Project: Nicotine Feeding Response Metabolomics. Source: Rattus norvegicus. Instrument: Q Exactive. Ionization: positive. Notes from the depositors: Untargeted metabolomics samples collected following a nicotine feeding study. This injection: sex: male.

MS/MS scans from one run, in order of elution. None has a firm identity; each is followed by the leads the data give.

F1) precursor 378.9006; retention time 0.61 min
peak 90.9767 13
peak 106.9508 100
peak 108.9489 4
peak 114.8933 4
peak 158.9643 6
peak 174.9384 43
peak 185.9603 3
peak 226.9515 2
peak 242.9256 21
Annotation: Reads as inorganic or metal-containing ion.

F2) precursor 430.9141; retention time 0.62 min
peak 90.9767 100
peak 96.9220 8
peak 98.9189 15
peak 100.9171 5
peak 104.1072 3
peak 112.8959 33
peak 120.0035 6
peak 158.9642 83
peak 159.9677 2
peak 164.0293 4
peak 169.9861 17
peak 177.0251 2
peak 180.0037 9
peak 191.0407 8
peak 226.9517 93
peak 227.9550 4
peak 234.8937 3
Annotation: Likely salt cluster ion: C6H6O12Na7+.

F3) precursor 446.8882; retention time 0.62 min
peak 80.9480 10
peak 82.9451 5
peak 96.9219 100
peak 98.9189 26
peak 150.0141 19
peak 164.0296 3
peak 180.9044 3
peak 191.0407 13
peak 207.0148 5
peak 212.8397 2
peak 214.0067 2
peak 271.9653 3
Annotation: Reads as inorganic or metal-containing ion.

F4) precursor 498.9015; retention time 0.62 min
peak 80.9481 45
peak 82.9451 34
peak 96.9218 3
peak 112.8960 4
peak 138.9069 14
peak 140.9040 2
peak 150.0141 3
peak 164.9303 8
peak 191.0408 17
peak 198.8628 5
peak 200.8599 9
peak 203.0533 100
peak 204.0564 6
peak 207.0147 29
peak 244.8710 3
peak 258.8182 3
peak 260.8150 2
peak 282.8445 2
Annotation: Reads as inorganic or metal-containing ion.

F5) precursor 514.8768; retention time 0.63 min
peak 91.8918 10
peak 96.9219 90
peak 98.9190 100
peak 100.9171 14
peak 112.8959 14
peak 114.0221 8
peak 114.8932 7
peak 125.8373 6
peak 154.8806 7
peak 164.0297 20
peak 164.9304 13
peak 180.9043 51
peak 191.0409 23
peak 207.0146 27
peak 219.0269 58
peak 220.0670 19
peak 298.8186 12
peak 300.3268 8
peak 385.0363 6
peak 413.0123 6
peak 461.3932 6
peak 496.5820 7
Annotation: Reads as inorganic or metal-containing ion.

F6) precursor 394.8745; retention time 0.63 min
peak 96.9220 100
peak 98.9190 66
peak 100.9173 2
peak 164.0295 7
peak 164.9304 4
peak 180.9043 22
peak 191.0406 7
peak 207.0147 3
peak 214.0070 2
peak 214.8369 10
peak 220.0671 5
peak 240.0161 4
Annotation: Reads as inorganic or metal-containing ion.

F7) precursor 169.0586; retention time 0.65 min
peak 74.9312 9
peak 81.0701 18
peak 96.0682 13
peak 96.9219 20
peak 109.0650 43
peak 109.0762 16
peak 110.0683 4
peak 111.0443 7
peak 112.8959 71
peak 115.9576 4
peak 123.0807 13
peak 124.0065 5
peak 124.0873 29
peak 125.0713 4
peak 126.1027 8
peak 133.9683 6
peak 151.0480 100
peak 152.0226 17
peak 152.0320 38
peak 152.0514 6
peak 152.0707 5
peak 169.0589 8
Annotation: Likely formula C5H10N2O3 ([M+Na]+, ion C5H10N2NaO3+). Some main peaks are unassigned, so the spectrum may be mixed.

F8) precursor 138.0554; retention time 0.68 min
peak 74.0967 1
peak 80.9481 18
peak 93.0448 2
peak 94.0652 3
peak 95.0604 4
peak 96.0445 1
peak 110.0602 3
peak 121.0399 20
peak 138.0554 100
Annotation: Best ion formula, uncertain: C7H8NO2+.

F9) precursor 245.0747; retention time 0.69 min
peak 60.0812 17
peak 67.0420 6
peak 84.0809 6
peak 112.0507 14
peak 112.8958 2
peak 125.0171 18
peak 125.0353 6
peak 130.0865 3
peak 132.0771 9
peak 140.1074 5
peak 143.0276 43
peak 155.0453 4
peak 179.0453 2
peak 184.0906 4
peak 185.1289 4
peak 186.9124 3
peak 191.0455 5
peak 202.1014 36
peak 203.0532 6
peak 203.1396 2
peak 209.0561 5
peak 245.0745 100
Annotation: The ion is C7H14N2NaO6+. This ion alone may not settle the call.

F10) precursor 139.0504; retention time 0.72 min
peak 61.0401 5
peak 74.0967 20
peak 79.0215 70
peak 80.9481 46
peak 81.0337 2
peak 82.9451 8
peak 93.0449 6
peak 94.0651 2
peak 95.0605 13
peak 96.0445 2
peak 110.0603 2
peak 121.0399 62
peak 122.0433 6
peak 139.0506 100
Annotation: Likely Urocanic acid, O=C(O)C=Cc1cnc[nH]1 (C6H6N2O2, [M+H]+).

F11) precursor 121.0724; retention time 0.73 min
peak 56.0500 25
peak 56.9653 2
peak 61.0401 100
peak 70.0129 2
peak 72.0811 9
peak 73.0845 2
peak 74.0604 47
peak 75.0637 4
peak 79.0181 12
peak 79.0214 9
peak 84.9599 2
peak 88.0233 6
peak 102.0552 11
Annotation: Best ion formula, uncertain: C2H9N4O2+. A better scan would help confirm this.

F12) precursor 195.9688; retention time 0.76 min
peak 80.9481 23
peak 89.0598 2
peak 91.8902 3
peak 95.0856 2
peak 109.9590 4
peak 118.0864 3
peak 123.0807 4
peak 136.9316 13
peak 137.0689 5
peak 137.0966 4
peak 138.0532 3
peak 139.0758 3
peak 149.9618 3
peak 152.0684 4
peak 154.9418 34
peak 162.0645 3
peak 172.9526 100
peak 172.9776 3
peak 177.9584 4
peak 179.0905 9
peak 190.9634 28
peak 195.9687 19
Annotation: Reads as inorganic or metal-containing ion.

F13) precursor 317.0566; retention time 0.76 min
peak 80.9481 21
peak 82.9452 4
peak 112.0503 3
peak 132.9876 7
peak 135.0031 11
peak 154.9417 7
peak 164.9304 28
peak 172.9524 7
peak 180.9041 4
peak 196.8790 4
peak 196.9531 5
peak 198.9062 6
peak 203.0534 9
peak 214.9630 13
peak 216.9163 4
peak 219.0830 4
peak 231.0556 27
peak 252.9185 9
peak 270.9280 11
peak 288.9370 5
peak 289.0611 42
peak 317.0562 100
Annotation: Precursor loses CO to 289.0611, C3H2O3 to 231.0556. Fragments with one fitting formula: 112.0503 C4H6N3O+. No confident formula. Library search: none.

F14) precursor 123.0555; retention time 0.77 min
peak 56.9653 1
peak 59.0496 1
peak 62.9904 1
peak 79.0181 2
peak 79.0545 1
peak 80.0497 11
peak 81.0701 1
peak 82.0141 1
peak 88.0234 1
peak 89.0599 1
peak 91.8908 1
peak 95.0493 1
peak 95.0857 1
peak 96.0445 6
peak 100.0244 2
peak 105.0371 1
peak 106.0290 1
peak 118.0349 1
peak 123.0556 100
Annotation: Tentatively Nicotinamide, NC(=O)c1cccnc1 (C6H6N2O, [M+H]+). Class: Pyridines and derivatives.
Peak formulas, by exact mass: 123.0556 = precursor; 106.0290 = C6H4NO+ loss of NH3; 96.0445 = C5H6NO+ loss of HCN; 80.0497 = C5H6N+ loss of HNCO; 79.0181 = C5H3O+ loss of CH4N2
Structure candidates for C6H6N2O [M+H]+, most likely first: Nicotinamide, NC(=O)c1cccnc1 (63%); Isonicotinamide, NC(=O)c1ccncc1 (8%); none of these (29%)

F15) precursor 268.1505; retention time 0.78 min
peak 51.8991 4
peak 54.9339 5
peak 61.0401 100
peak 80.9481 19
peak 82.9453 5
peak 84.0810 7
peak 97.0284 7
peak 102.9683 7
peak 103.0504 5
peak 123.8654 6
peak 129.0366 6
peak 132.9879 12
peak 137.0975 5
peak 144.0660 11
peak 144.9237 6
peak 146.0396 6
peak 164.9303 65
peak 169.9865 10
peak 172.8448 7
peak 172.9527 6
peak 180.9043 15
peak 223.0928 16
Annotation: Precursor loses C2H7N to 223.0928. Fragments with one fitting formula: 144.0660 C6H10NO3+, 103.0504 C3H7N2O2+, 84.0810 C5H10N+. No confident formula. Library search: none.

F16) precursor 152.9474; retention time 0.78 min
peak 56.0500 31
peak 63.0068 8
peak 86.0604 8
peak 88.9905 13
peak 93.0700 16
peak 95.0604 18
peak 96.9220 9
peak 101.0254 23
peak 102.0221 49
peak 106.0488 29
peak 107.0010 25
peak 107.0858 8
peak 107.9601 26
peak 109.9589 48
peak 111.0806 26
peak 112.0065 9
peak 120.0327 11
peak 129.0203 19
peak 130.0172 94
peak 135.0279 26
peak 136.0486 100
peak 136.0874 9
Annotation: No confident formula. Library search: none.

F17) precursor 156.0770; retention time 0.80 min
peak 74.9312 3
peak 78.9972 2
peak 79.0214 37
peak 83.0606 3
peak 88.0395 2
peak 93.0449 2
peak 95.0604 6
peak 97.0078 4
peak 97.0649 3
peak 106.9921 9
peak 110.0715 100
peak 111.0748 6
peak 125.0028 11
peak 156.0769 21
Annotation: Likely histidine, NC(Cc1c[nH]cn1)C(=O)O (C6H9N3O2, [M+H]+). Class: Carboxylic acids and derivatives.
Peak formulas, by exact mass: 156.0769 = precursor; 110.0715 = C5H8N3+ histidine immonium; 95.0604 = C5H7N2+ loss of CH3NO2
Structure candidates for C6H9N3O2 [M+H]+, most likely first: histidine, NC(Cc1c[nH]cn1)C(=O)O (87%); none of these (13%)

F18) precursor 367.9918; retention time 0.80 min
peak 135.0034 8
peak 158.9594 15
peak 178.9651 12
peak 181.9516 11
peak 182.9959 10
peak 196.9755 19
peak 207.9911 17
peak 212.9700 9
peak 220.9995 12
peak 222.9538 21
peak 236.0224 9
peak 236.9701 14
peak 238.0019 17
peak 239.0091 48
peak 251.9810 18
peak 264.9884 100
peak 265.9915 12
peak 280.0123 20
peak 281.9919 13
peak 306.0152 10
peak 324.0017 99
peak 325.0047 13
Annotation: Reads as metal adduct ion.

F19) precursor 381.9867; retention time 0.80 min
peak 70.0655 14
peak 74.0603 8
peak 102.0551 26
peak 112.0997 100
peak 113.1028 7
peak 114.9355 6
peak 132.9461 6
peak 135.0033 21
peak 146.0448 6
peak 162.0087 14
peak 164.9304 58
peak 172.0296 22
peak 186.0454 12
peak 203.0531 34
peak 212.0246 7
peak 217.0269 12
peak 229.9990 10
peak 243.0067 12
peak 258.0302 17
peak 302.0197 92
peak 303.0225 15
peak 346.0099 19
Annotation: Precursor loses HCl to 346.0099, HPO3 to 302.0197. Fragments with one fitting formula: 102.0551 C4H8NO2+, 74.0603 C3H8NO+, 70.0655 C4H8N+. No confident formula. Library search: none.

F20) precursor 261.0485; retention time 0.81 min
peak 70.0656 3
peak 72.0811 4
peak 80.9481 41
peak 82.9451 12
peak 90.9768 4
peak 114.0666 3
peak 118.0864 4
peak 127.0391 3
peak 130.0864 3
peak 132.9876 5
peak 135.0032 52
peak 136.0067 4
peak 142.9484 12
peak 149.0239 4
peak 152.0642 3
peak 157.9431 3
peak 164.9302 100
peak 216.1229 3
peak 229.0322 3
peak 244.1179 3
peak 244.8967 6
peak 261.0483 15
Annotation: Best ion formula, uncertain: C7H14KN2O6+. This ion alone may not settle the call. Some main peaks are unassigned, so the spectrum may be mixed.

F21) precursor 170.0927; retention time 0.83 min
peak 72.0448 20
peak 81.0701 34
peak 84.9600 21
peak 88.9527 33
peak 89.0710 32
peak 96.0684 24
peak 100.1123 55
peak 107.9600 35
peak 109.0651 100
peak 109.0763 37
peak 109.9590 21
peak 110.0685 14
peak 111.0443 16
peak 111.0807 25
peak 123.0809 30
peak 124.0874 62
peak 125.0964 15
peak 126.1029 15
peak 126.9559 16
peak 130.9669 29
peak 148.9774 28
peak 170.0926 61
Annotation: Likely formula C7H11N3O2 ([M+H]+, ion C7H12N3O2+).

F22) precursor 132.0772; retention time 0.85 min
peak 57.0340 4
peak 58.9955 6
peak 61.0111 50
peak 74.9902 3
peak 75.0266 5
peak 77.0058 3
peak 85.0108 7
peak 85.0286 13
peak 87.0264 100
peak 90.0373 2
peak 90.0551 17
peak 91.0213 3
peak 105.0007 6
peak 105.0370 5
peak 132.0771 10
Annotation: The ion is C4H10N3O2+. Some main peaks are unassigned, so the spectrum may be mixed.
